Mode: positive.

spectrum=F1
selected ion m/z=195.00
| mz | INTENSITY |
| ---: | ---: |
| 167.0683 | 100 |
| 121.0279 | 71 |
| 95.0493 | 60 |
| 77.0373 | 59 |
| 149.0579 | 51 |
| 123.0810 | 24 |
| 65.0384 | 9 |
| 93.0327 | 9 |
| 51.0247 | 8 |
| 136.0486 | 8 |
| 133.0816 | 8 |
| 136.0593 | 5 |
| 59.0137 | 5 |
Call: No formula scored well. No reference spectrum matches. tR 1147 s.

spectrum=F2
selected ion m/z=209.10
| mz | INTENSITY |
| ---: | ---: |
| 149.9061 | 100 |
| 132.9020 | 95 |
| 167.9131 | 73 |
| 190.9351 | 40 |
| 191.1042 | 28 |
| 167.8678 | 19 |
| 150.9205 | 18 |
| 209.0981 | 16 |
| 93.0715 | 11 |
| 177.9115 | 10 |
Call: Reads as inorganic or metal-containing ion. Confidence 0.80. tR 1147 s.

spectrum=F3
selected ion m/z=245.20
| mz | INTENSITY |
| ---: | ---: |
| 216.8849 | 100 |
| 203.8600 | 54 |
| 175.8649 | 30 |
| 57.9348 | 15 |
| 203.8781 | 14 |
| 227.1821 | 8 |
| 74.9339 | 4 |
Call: Reads as inorganic or metal-containing ion. Confidence 0.80. tR 1147 s.

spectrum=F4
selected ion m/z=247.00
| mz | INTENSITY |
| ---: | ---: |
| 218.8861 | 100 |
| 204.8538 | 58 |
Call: Reads as inorganic or metal-containing ion. A better scan would help confirm this. Confidence 0.78. tR 1147 s.

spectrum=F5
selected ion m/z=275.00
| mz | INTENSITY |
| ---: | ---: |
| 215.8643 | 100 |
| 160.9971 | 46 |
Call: Reads as inorganic or metal-containing ion. A better scan would help confirm this. Confidence 0.78. tR 1147 s.

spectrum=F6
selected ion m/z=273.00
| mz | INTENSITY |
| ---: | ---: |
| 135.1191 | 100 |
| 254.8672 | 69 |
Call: Reads as inorganic or metal-containing ion. A better scan would help confirm this. Confidence 0.78. tR 1147 s.

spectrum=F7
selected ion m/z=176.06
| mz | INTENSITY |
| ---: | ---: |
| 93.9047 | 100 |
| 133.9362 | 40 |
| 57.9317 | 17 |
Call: Reads as inorganic or metal-containing ion. A better scan would help confirm this. Confidence 0.78. tR 1148 s.

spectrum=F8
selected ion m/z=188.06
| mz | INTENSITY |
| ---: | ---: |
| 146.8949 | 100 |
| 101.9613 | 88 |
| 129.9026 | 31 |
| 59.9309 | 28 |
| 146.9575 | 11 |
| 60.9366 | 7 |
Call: Reads as inorganic or metal-containing ion. Confidence 0.80. tR 1148 s.

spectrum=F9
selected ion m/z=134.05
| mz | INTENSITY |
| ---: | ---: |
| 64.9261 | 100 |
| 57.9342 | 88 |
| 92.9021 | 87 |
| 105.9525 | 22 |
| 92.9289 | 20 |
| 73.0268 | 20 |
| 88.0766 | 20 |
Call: Reads as inorganic or metal-containing ion. Confidence 0.80. tR 1148 s.

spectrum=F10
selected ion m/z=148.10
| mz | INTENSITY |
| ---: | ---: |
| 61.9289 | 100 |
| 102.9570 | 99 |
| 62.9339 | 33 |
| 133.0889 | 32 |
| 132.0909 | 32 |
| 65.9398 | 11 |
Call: Reads as inorganic or metal-containing ion. Confidence 0.80. tR 1148 s.

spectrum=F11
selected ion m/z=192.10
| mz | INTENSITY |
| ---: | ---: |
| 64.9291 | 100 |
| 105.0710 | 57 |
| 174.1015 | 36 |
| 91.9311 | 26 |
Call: Reads as inorganic or metal-containing ion. A better scan would help confirm this. Confidence 0.78. tR 1148 s.

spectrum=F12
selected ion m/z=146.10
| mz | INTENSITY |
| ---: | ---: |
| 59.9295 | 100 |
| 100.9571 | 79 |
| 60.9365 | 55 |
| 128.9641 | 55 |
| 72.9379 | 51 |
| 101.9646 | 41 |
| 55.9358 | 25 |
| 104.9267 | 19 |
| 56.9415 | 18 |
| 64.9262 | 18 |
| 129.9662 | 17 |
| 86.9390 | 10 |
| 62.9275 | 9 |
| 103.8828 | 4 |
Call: Reads as inorganic or metal-containing ion. Confidence 0.80. tR 1148 s.

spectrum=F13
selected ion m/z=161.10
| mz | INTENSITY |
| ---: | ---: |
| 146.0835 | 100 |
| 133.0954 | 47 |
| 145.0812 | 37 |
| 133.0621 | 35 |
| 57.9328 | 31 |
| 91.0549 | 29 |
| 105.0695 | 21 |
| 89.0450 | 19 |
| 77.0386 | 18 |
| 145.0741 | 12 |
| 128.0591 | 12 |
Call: Reads as inorganic or metal-containing ion. A better scan would help confirm this. Confidence 0.78. tR 1149 s.

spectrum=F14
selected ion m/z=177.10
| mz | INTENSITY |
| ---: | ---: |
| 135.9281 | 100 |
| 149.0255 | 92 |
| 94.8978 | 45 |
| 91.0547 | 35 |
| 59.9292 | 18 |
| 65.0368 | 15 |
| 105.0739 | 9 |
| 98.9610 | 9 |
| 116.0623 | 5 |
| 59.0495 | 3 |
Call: Reads as inorganic or metal-containing ion. A better scan would help confirm this. Confidence 0.78. tR 1149 s.

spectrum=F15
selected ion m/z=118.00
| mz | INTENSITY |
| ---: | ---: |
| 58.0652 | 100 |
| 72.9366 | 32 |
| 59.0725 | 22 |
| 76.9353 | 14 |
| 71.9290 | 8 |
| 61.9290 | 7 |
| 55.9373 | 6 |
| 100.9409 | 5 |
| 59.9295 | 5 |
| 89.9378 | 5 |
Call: Reads as inorganic or metal-containing ion. A better scan would help confirm this. Confidence 0.78. tR 1149 s.

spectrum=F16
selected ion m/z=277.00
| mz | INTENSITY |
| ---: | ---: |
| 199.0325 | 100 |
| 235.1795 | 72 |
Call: Reads as inorganic or metal-containing ion. A better scan would help confirm this. Confidence 0.78. tR 1149 s.

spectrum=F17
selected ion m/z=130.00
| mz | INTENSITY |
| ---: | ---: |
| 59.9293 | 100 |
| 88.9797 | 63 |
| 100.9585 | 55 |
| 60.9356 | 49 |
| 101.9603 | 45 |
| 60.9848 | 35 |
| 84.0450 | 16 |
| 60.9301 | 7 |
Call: Reads as inorganic or metal-containing ion. Confidence 0.80. tR 1149 s.

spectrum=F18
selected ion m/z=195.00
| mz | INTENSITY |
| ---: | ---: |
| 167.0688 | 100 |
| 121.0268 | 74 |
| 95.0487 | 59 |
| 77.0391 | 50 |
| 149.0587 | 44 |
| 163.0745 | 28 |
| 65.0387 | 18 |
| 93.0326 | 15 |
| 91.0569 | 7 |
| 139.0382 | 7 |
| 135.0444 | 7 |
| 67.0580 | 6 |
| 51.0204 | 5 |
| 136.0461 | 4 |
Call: No formula scored well. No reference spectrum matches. tR 1149 s.

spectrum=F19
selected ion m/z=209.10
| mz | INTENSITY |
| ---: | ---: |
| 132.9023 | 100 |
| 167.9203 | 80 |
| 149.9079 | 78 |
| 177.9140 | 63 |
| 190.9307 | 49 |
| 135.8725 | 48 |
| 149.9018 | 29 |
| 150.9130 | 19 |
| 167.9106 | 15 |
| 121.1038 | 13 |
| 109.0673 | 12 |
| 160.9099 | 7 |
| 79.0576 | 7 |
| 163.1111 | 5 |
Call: Reads as inorganic or metal-containing ion. Confidence 0.80. tR 1149 s.

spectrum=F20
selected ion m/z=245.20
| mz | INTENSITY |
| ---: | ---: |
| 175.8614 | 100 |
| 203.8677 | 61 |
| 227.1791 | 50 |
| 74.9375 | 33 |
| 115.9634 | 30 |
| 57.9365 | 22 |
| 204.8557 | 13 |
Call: Reads as inorganic or metal-containing ion. A better scan would help confirm this. Confidence 0.78. tR 1150 s.

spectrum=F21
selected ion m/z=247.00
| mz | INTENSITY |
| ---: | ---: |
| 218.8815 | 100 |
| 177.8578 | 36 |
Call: Reads as inorganic or metal-containing ion. A better scan would help confirm this. Confidence 0.78. tR 1150 s.

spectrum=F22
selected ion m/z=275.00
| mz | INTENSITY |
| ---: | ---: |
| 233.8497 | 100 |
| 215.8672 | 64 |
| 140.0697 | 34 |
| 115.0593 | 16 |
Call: Reads as inorganic or metal-containing ion. A better scan would help confirm this. Confidence 0.78. tR 1150 s.

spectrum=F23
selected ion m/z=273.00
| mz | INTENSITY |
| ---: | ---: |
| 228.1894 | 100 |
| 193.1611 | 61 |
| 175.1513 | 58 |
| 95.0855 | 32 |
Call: Reads as inorganic or metal-containing ion. A better scan would help confirm this. Confidence 0.78. tR 1150 s.

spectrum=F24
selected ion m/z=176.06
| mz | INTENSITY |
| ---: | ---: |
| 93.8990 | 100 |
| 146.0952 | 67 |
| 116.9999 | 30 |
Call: Reads as inorganic or metal-containing ion. A better scan would help confirm this. Confidence 0.78. tR 1150 s.

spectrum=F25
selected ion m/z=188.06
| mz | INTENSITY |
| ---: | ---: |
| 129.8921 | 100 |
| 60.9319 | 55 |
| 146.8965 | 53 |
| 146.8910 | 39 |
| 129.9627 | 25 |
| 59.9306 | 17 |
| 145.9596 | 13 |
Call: Reads as inorganic or metal-containing ion. Confidence 0.80. tR 1150 s.

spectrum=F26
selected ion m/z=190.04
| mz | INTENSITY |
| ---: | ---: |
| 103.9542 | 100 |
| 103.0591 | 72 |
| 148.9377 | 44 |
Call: Reads as inorganic or metal-containing ion. A better scan would help confirm this. Confidence 0.78. tR 1150 s.

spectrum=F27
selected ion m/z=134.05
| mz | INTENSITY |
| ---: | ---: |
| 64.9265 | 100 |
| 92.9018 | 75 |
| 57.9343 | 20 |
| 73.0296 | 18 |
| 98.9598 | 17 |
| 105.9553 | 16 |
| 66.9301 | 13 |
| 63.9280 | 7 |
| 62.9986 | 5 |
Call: Reads as inorganic or metal-containing ion. Confidence 0.80. tR 1151 s.

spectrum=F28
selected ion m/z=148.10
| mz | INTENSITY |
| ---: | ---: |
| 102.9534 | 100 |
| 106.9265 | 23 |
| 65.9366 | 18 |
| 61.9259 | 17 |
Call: Reads as inorganic or metal-containing ion. A better scan would help confirm this. Confidence 0.78. tR 1151 s.

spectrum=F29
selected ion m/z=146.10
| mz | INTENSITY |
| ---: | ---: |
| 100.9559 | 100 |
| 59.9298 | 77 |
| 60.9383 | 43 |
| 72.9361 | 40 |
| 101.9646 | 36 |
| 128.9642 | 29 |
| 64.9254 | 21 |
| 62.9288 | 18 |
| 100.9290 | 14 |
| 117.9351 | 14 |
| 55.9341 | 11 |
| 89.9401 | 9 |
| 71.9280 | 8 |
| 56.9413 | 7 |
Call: Reads as inorganic or metal-containing ion. Confidence 0.80. tR 1151 s.

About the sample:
Mass spectrometer: ABI Sciex 5600 TripleTOF
Study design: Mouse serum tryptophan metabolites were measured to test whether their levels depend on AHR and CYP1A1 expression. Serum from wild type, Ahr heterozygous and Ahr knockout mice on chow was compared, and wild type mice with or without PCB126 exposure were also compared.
Run type: standard
Sample: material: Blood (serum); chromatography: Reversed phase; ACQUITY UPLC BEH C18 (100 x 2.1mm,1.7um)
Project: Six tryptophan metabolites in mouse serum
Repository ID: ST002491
